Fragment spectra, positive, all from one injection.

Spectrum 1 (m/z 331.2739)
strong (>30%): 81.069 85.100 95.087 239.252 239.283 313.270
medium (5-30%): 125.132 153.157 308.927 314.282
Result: Fragments with one fitting formula: 125.132 C9H17+, 95.087 C7H11+, 85.100 C6H13+. No confident formula. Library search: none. Retention 7.1 min.

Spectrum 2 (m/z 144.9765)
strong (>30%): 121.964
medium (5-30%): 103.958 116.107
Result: Likely inorganic or metal-containing ion. This scan alone may not settle the call. Confidence 0.78. Retention 9.3 min.

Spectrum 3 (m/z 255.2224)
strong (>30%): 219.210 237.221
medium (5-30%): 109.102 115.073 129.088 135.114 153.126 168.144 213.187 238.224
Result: No confident formula. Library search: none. Retention 7.2 min.

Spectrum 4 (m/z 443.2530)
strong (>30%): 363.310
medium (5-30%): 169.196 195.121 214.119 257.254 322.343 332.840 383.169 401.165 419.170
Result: Tentative composition C21H41NaO6P+. Another ion of the same compound would help confirm this. Much of the strong signal is not assigned to this ion. Retention 6.2 min.

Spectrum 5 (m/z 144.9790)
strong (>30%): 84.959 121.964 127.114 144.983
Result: Likely inorganic or metal-containing ion. This scan alone may not settle the call. Confidence 0.70. Retention 8.1 min.

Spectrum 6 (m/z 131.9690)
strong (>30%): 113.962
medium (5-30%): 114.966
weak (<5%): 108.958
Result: Likely inorganic or metal-containing ion. This scan alone may not settle the call. Confidence 0.74. Retention 10.0 min.

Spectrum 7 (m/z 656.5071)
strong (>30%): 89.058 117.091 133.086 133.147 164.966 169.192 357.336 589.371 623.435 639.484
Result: Precursor loses NH3 to 639.484. Fragments with one fitting formula: 133.147 C5H17N4+. No confident formula. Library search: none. Retention 7.8 min.

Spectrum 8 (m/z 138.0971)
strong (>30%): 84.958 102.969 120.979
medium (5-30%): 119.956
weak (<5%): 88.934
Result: Likely inorganic or metal-containing ion. Confidence 0.80. Retention 10.0 min.

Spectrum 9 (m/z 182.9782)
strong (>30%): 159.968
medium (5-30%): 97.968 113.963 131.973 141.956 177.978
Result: Likely inorganic or metal-containing ion. Confidence 0.80. Retention 10.0 min.

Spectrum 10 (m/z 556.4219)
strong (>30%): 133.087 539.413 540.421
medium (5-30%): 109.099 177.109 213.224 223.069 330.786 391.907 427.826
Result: Candidate ion formulas, none certain: C31H58NO7+, score 0.19. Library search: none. Retention 6.6 min.

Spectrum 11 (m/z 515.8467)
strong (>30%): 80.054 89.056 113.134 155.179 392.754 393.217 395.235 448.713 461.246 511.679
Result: Fragments with one fitting formula: 155.179 C11H23+, 113.134 C8H17+. No confident formula. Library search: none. Retention 7.7 min.

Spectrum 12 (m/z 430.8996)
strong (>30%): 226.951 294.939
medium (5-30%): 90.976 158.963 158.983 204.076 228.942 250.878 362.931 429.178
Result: Likely inorganic or metal-containing ion. Confidence 0.80. Retention 9.9 min.

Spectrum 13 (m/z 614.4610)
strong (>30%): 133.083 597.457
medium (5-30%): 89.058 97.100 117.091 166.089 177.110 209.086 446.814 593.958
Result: Fragments with one fitting formula: 97.100 C7H13+. No confident formula. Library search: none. Retention 6.9 min.

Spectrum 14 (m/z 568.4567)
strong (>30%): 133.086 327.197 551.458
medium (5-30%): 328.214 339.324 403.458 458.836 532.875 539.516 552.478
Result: Tentative composition C33H62NO6+. This spectrum alone may not be enough to confirm it. Retention 7.9 min.

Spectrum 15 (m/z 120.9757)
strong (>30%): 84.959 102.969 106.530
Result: Likely inorganic or metal-containing ion. This scan alone may not settle the call. Confidence 0.69. Retention 6.2 min.

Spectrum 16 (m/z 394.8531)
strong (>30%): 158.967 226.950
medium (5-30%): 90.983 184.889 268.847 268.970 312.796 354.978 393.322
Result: Likely inorganic or metal-containing ion. This scan alone may not settle the call. Confidence 0.70. Retention 9.9 min.

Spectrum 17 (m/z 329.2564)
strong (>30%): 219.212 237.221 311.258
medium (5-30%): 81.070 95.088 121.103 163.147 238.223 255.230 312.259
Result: Fragments with one fitting formula: 95.088 C7H11+. No confident formula. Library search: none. Retention 6.8 min.

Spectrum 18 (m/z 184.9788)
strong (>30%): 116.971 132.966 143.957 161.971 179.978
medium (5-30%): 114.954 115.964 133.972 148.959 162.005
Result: Likely inorganic or metal-containing ion. Confidence 0.80. Retention 10.0 min.

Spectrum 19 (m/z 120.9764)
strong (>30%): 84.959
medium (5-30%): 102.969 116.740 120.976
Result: Likely inorganic or metal-containing ion. This scan alone may not settle the call. Confidence 0.68. Retention 5.7 min.

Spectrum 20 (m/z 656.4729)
strong (>30%): 255.229 [C16H31O2+]
medium (5-30%): 89.062 103.076 [C5H11O2+] 147.103 [C7H15O3+] 256.236 358.242 [C22H32NO3+] 560.559
weak (<5%): 269.150 511.715 612.019
Result: Tentative composition C36H66NO9+. Confidence 0.68. Retention 7.4 min.

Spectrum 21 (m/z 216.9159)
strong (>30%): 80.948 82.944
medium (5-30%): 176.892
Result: Likely inorganic or metal-containing ion. This scan alone may not settle the call. Confidence 0.77. Retention 9.8 min.

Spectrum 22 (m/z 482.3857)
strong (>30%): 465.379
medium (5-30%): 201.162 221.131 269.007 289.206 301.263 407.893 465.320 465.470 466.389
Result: Candidate ion formulas, none certain: C28H52NO5+, score 0.35. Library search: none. Retention 6.9 min.

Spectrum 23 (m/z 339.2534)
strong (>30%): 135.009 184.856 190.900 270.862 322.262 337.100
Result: Tentative composition C18H36NaO4+. This scan alone may not settle the call. Retention 8.3 min.

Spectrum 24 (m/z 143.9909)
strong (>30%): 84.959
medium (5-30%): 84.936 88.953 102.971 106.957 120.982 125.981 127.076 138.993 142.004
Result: Likely inorganic or metal-containing ion. Confidence 0.80. Retention 10.0 min.

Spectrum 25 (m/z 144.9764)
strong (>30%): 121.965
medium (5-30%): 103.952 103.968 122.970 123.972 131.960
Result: Likely inorganic or metal-containing ion. This scan alone may not settle the call. Confidence 0.58. Retention 9.8 min.

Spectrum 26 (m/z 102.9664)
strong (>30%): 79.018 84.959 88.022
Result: Tentative composition C3H3S2+. May be an in-source fragment. Much of the strong signal is not assigned to this ion. Retention 5.7 min.

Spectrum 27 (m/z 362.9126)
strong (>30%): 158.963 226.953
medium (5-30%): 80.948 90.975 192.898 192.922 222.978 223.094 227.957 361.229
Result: Likely inorganic or metal-containing ion. This scan alone may not settle the call. Confidence 0.78. Retention 9.9 min.

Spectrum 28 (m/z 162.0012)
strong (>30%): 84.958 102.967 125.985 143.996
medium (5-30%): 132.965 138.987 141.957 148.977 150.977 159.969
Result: Likely inorganic or metal-containing ion. Confidence 0.80. Retention 10.0 min.

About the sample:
Organism or sample type: Homo sapiens
Acquired on: maXis
Sample: clinical group: healthy; material: facial skin swab; method: C18 reverse phase, ESI positive, maXis; extract: ethanol-water 1:1
Dataset: Shiseido skin samples
